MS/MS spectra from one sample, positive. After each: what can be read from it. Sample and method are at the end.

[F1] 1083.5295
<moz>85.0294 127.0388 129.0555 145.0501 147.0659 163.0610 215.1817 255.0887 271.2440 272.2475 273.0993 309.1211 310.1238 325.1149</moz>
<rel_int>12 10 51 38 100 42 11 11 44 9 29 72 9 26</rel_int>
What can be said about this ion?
Ion formula probably C50H83O25+. Another ion of the same compound would help confirm this. Retention time: 287 s.
Peaks: 325.1149 = C12H21O10+ | 163.0610 = C6H11O5+ | 147.0659 = C6H11O4+ | 145.0501 = C6H9O4+ | 129.0555 = C6H9O3+ | 127.0388 = C6H7O3+

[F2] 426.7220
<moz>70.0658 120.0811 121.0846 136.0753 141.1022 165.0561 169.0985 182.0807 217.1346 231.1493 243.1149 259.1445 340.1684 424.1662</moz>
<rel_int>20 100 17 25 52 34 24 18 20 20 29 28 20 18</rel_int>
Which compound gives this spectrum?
Low-mass fragments fit 120.0811 C8H10N+, 70.0658 C4H8N+. Possible markers: 120.0811 (phenylalanine immonium), 70.0658 (proline immonium). Retention time: 293 s.

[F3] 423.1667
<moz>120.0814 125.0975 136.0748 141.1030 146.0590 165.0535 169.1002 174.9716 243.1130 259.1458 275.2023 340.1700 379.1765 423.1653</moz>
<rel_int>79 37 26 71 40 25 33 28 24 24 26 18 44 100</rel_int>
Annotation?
Losses from the precursor: CO2 to 379.1765. Low-mass fragments fit 141.1030 C7H13N2O+, 120.0814 C8H10N+. Possible markers: 120.0814 (phenylalanine immonium). Retention time: 294 s.

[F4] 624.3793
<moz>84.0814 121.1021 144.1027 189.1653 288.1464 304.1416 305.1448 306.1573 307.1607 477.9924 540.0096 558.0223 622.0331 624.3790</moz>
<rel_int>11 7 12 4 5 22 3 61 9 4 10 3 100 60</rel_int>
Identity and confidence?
Low-mass fragments fit 144.1027 C7H14NO2+, 121.1021 C9H13+, 84.0814 C5H10N+. Retention time: 296 s.

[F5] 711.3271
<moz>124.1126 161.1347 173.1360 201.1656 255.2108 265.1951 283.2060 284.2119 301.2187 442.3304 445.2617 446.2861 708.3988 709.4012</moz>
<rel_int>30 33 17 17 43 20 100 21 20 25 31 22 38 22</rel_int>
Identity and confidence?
Low-mass fragments fit 124.1126 C8H14N+. Retention time: 297 s.

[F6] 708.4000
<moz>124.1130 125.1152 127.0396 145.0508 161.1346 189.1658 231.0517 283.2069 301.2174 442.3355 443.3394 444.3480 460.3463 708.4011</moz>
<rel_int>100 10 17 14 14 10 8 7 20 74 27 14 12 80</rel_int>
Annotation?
Low-mass fragments fit 127.0396 C6H7O3+, 124.1130 C8H14N+. Retention time: 301 s.

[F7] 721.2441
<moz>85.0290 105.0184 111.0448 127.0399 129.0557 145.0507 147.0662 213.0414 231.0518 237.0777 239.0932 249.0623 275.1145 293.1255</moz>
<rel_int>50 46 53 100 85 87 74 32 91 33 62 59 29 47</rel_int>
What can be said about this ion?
Low-mass fragments fit 127.0399 C6H7O3+, 111.0448 C6H7O2+, 105.0184 C3H5O4+, 85.0290 C4H5O2+. Retention time: 303 s.

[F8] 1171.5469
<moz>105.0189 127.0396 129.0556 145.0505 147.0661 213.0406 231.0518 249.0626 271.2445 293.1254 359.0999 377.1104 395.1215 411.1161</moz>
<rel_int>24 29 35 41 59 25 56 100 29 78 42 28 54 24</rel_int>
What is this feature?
Low-mass fragments fit 129.0556 C6H9O3+, 127.0396 C6H7O3+, 105.0189 C3H5O4+. Retention time: 303 s.

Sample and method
Source given for the study: food metagenome
MS platform: maXis
Sample: extract: ethanol; material: pepperonchini; setting: food; method: C18 RP-UHPLC, positive mode, Bruker maXis Impact; food type: Pepper_hot_chili_raw
Dataset: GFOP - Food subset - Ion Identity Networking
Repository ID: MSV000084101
